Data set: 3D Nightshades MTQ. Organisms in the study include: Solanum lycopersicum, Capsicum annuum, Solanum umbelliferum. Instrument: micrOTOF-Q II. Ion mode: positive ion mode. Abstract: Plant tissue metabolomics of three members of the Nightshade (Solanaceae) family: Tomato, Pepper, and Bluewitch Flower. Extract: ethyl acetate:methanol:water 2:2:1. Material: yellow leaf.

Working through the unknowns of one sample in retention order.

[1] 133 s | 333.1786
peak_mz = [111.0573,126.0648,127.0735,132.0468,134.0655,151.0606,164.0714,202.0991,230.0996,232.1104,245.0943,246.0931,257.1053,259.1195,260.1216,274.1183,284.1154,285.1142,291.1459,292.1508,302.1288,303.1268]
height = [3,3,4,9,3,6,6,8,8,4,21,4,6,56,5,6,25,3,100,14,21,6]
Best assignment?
Likely metal adduct ion.

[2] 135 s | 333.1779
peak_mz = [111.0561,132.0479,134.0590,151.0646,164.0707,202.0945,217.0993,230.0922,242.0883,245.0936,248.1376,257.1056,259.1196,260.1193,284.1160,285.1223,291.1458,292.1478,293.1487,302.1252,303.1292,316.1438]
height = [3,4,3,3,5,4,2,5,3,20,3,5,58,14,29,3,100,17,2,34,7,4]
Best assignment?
Likely metal adduct ion.

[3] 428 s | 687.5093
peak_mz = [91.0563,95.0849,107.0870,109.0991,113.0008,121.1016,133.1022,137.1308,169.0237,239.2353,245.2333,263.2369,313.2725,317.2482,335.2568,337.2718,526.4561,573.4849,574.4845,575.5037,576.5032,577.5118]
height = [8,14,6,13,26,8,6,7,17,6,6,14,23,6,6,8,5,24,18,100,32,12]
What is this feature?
Likely inorganic or metal-containing ion. A better scan would help confirm this.
